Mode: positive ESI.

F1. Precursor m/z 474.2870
strong (>30%): 119.085 [C9H11+] 133.101 [C10H13+] 161.134 [C12H17+] 439.321 457.262 [C27H37O6+ loss of NH3]
medium (5-30%): 91.058 105.069 [C8H9+] 107.084 121.098 131.086 [C10H11+] 135.080 [C9H11O+] 145.101 [C11H13+] 159.118 163.147 [C12H19+] 202.164 279.243 320.264 325.211 326.192 [C24H24N+] 334.204 [C19H28NO4+] 364.210 [C20H30NO5+] 411.133 421.308 438.243 439.289 456.364 457.238 457.313
Interpretation: Best ion formula, uncertain: C27H40NO6+. RT 6.9 min.

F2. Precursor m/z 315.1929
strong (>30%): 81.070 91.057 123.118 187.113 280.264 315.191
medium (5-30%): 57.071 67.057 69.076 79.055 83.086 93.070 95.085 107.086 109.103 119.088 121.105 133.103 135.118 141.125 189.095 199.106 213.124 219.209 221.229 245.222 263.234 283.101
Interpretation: Ion formula C18H28NaO3+; adduct and structure open. Another ion of the same compound would help confirm this. RT 6.9 min.

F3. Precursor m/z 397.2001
strong (>30%): 102.128 119.085 [C9H11+] 263.129 [C15H19O4+]
medium (5-30%): 69.035 83.051 91.053 [C7H7+] 100.113 111.046 295.061 333.182 [C23H25O2+ loss of CH2O2 + H2O] 334.201 397.201 [precursor]
weak (<5%): 67.059 83.086 84.958 85.030 95.085 107.086 [C8H11+] 121.098 129.054 [C6H9O3+] 133.066 135.115 199.108 276.122 279.249 281.189 332.199 338.213
Interpretation: Ion C24H29O5+, likely [M+H]+ of C24H28O5; structure open. This scan alone may not settle the call. RT 6.9 min.
Ranked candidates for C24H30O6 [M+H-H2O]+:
  Dimethyldibenzylidene sorbitol, Cc1ccc(C2OC3COC(c4ccc(C)c(C)c4)OC3C(C(O)CO)O2)cc1C 17%
  Cc1ccc(C)c(C2OC3COC(c4cc(C)ccc4C)OC3C(C(O)CO)O2)c1 4%
  other 79%

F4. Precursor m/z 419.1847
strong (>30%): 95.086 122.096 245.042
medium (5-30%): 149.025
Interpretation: Ion formula C24H28NaO5+; adduct and structure open. Another ion of the same compound would help confirm this. RT 6.9 min.

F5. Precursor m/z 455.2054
strong (>30%): 167.069 [C9H11O3+] 191.073 199.074 [C13H11O2+] 293.119 [C19H17O3+] 306.079 321.106 353.136 [C21H21O5+]
medium (5-30%): 107.045 121.103 133.064 [C9H9O+] 176.050 185.129 218.066 233.105 261.099 [C11H17O7+] 278.090 289.068 [C15H13O6+] 289.084 322.117 349.166 [C19H25O6+] 353.150 437.315
weak (<5%): 105.069 177.122
Interpretation: Best ion formula, uncertain: C26H31O7+. This scan alone may not settle the call. RT 6.9 min.

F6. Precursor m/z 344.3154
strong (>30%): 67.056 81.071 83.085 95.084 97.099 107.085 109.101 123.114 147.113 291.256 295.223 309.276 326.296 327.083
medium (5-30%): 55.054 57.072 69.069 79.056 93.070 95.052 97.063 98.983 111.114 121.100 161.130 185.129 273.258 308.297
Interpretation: Ion formula C20H42NO3+; adduct and structure open. RT 6.9 min.

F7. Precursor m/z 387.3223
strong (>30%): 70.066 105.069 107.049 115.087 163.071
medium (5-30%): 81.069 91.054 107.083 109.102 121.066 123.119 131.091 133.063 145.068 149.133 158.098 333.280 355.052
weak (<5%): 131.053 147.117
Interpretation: Candidate ion formulas, none certain: C21H43N2O4+, score 0.26. Small ions: 149.133 C11H17+, 115.087 C5H11N2O+, 109.102 C8H13+, 91.054 C7H7+, 70.066 C4H8N+. Often a marker: 91.054 (benzyl or tropylium), 70.066 (proline immonium); isomers are possible. RT 6.9 min.

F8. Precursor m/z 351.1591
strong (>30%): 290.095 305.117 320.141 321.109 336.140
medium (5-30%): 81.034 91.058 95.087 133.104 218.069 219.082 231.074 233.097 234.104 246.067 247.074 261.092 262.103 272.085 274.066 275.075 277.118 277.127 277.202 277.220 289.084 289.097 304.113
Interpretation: Precursor loses C2H6O to 305.117. Small ions: 95.087 C7H11+. RT 6.9 min.

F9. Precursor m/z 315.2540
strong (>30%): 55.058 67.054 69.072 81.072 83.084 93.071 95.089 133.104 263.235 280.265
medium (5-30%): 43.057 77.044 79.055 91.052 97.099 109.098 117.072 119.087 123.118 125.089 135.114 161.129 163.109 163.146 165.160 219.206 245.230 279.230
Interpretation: Ion formula C18H35O4+; adduct and structure open. Much of the strong signal is not assigned to this ion. RT 7.0 min.

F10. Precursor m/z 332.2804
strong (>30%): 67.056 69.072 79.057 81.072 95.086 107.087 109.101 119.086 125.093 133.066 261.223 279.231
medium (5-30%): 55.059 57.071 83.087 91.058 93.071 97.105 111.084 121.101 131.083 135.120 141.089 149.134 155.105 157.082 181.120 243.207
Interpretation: Ion C18H38NO4+, likely [M+NH4]+ of C18H34O4; structure open. RT 7.0 min.

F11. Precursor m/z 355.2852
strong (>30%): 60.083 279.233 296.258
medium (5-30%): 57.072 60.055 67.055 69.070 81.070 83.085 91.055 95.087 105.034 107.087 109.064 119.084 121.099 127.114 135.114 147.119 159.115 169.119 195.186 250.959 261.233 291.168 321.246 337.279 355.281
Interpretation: Small ions: 83.085 C6H11+, 81.070 C6H9+, 69.070 C5H9+, 67.055 C5H7+. RT 7.0 min.

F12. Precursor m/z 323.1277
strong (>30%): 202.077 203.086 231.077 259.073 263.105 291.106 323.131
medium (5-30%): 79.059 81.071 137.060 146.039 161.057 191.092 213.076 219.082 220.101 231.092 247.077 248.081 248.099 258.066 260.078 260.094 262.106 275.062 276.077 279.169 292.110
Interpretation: Ion formula C20H19O4+; adduct and structure open. RT 7.0 min.

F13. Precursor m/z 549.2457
strong (>30%): 137.059 [C8H9O2+] 291.100 323.126 345.109 [C20H18NaO4+] 549.243 [precursor]
medium (5-30%): 161.059 [C10H9O2+] 184.049 199.076 [C13H11O2+] 248.093 259.076 260.082 263.110 [C9H20NaO7+] 292.100 425.183 425.198 [C25H29O6+] 447.180
weak (<5%): 79.054 171.079 220.093 231.075 231.085 232.091 276.070 293.117 295.125 425.213 447.146
Interpretation: [M+Na]+ of C30H38O8, probably COc1cc(C2Oc3c(OC)cc(C=CCOC(=O)CC(C)C)cc3C2COC(=O)CC(C)C)ccc1O. Likely class: 2-arylbenzofuran flavonoids. RT 7.0 min.
Ranked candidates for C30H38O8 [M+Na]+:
  COc1cc(C2Oc3c(OC)cc(C=CCOC(=O)CC(C)C)cc3C2COC(=O)CC(C)C)ccc1O 73%
  other 27%

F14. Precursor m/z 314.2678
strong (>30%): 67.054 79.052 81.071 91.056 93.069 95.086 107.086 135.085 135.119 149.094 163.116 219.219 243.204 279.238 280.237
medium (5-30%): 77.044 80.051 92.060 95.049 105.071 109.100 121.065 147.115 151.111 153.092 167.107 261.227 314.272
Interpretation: Best ion formula, uncertain: C18H36NO3+. Much of the strong signal is not assigned to this ion. RT 7.0 min.

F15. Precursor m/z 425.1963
strong (>30%): 137.060 [C8H9O2+] 291.102 [C19H15O3+] 323.127 [C20H19O4+]
medium (5-30%): 161.058 [C10H9O2+] 199.074 [C13H11O2+] 202.075 203.087 [C16H11+] 220.086 231.081 [C17H11O+] 232.092 248.082 259.075 260.083 263.107 [C18H15O2+] 276.078 277.086 [C18H13O3+] 292.107 293.083 [C18H13O4+] 308.109
weak (<5%): 105.068 115.054 [C9H7+] 122.036 133.065 187.074 225.094 230.073 247.076 [C17H11O2+] 295.127
Interpretation: Ion C25H29O6+, likely [M+H]+ of C25H28O6; structure open. RT 7.0 min.
Ranked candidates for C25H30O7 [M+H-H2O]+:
  COc1cc(C2Oc3c(OC)cc(C=CCO)cc3C2COC(=O)CC(C)C)ccc1O (in silico) 11%
  other 89%

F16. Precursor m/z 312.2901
strong (>30%): 41.042 95.085 [C7H11+] 277.212 294.281 [C19H36NO+ loss of H2O]
medium (5-30%): 55.056 55.060 56.053 67.054 [C5H7+] 69.069 [C5H9+] 71.086 [C5H11+] 79.054 [C6H7+] 80.053 81.068 83.084 [C6H11+] 86.061 [C4H8NO+] 89.060 91.056 95.050 [C6H7O+] 97.100 [C7H13+] 99.080 [C6H11O+] 107.084 109.062 109.103 133.100 [C10H13+] 147.117 [C11H15+] 161.133 [C12H17+] 161.145
weak (<5%): 133.088
Interpretation: Ion C19H38NO2+, likely [M+H]+ of C19H37NO2; structure open. RT 7.1 min.

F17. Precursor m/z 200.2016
strong (>30%): 200.199 [precursor]
medium (5-30%): 41.041 43.056 [C3H7+] 55.053 [C4H7+] 57.071 [C4H9+] 67.056 74.061 [C3H8NO+] 88.075 [C4H10NO+] 102.091 [C5H12NO+ loss of C7H14] 116.107 [C6H14NO+ loss of C6H12]
weak (<5%): 44.019 57.035 59.038 69.070 [C5H9+] 71.049 [C4H7O+] 71.086 [C5H11+] 72.048 79.056 [C6H7+] 81.071 83.085 [C6H11+] 85.067 95.083 97.063 [C6H9O+] 114.090 [C6H12NO+ loss of C6H14] 130.120 144.136
Interpretation: [M+H]+ of C12H25NO; a weak lead is Dodecanamide, CCCCCCCCCCCC(N)=O or something close to it. RT 7.1 min.
Ranked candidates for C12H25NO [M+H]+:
  Dodecanamide, CCCCCCCCCCCC(N)=O 62%
  other 38%

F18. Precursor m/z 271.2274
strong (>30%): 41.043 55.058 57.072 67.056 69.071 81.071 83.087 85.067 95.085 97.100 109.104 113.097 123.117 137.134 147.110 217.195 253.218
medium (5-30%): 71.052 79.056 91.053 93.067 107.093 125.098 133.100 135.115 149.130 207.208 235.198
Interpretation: Ion C16H31O3+, likely [M+H]+ of C16H30O3; structure open. RT 7.1 min.

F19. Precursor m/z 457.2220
strong (>30%): 163.074 [C10H11O2+] 193.086 [C11H13O3+]
medium (5-30%): 103.055 [C8H7+] 105.071 [C8H9+] 115.054 [C9H7+] 119.092 131.050 [C9H7O+] 133.065 [C9H9O+] 161.060 [C10H9O2+] 201.165 [C15H21+] 291.099 334.199 439.332
weak (<5%): 165.093 175.077 189.124 439.274
Interpretation: Best ion formula, uncertain: C26H33O7+. RT 7.1 min.

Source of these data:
Source given for the study: unidentified soil organisms
Instrument: TripleTOF 5600
Study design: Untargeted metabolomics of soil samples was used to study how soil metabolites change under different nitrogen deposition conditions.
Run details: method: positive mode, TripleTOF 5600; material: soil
Project: Nitrogen deposition soil samples
Accession: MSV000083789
